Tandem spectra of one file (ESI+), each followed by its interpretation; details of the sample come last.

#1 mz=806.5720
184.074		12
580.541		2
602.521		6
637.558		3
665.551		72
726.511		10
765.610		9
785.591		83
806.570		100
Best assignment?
Best ion formula, uncertain: C46H81NO8P+. It comes off at 427 s.

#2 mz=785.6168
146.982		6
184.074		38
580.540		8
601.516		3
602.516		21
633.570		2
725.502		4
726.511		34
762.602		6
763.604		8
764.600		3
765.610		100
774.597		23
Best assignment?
Best ion formula, uncertain: C44H86N2O7P+. It comes off at 427 s.

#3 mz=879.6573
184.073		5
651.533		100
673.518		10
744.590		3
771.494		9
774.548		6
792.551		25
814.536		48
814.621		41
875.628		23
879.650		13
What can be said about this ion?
Best ion formula, uncertain: C50H92N2O8P+. It comes off at 412 s.

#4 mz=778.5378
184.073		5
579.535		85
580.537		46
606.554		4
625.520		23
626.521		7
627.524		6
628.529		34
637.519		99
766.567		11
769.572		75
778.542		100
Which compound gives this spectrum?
Best ion formula, uncertain: C44H77NO8P+. Class: Glycerophospholipids. Confidence 0.71. It comes off at 386 s.
Peaks: 184.073 C5H15NO4P+ | 579.535 C37H71O4+ | 778.542 C44H77NO8P+ (precursor)

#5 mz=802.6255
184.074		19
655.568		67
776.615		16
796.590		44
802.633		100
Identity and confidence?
Best ion formula, uncertain: C45H89NO8P+. Confidence 0.65. It comes off at 442 s.
Peaks: 184.074 C5H15NO4P+ | 655.568 C43H75O4+ | 776.615 C43H87NO8P+ (C2H2 lost) | 802.633 C45H89NO8P+ (precursor)

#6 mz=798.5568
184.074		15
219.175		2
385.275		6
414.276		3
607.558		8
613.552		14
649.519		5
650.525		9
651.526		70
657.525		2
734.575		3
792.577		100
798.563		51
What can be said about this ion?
Best ion formula, uncertain: C44H81NO9P+. This scan alone may not settle the call. It comes off at 381 s.

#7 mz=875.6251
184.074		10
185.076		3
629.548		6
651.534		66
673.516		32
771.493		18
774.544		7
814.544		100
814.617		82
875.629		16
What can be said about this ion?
Best ion formula, uncertain: C50H88N2O8P+. This ion alone may not settle the call. Confidence 0.51. It comes off at 412 s.
Peaks: 184.074 C5H15NO4P+ | 774.544 C45H77NO7P+ | 875.629 C50H88N2O8P+ (precursor)

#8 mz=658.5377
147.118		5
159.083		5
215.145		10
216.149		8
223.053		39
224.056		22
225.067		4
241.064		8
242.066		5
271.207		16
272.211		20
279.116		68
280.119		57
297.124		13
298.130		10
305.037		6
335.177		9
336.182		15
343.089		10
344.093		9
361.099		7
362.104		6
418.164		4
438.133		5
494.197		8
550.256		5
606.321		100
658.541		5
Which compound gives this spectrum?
Best ion formula, uncertain: C41H72NO5+. This scan alone may not settle the call. It comes off at 436 s.

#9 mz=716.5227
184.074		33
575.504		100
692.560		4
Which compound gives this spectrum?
Best ion formula, uncertain: C39H75NO8P+. Class: Glycerophospholipids. Confidence 0.87. It comes off at 377 s.
Peaks: 184.074 C5H15NO4P+ | 575.504 C37H67O4+

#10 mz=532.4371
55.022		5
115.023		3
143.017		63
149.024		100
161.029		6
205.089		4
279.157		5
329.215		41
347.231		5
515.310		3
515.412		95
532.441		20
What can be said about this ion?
Precursor loses NH3 to 515.412. Ranked ion formulas (unconfirmed): C30H62NO4S+ (score 0.24, explains 66%). It comes off at 436 s.

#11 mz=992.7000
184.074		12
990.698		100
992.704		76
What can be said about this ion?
Best ion formula, uncertain: C54H99NNaO13+. This ion alone may not settle the call. Some main peaks are unassigned, so the spectrum may be mixed. It comes off at 445 s.

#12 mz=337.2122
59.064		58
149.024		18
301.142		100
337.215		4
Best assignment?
Reads as metal adduct ion. Confidence 0.54. It comes off at 438 s.

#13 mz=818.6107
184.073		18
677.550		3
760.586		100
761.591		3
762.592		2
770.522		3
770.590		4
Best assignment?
Best ion formula, uncertain: C48H85NO7P+. Some main peaks are unassigned, so the spectrum may be mixed. It comes off at 394 s.

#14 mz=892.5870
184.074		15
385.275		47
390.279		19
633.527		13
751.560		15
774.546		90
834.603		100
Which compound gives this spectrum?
Best ion formula, uncertain: C53H83NO8P+. Confidence 0.60. It comes off at 397 s.
Peaks: 184.074 C5H15NO4P+

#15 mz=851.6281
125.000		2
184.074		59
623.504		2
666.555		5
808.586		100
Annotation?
C48H88N2O8P+; most likely C48H84NO8P as [M+NH4]+. No structure assigned. Class: Glycerophospholipids. Confidence 0.82. It comes off at 376 s.
Peaks: 184.074 C5H15NO4P+ | 808.586 C46H83NO8P+ (C2H5N lost)

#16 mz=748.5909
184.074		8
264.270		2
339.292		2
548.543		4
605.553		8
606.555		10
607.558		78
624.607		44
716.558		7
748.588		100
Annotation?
Ranked ion formulas (unconfirmed): C41H83NO8P+ (score 0.17, explains 97%). It comes off at 441 s.

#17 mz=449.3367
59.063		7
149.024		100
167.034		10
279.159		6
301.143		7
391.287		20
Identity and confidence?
Best ion formula, uncertain: C29H46NaO2+. May be an in-source fragment. Some main peaks are unassigned, so the spectrum may be mixed. It comes off at 415 s.

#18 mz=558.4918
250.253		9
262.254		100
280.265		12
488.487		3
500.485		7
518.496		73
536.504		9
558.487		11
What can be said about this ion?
Ranked ion formulas (unconfirmed): C36H64NO3+ (score 0.36, explains 91%). It comes off at 377 s.

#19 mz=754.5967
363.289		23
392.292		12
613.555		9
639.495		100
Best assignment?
Ranked ion formulas (unconfirmed): C47H80NO6+ (score 0.24, explains 100%). It comes off at 449 s.

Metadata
Source: Mus musculus
This injection: sex: male; method: QTOF positive mode; time: 1 year old; genotype: ABCA1/ABCG1 double knockout, RPE specific (Tyrosinase Cre); material: retinal tissue
Project: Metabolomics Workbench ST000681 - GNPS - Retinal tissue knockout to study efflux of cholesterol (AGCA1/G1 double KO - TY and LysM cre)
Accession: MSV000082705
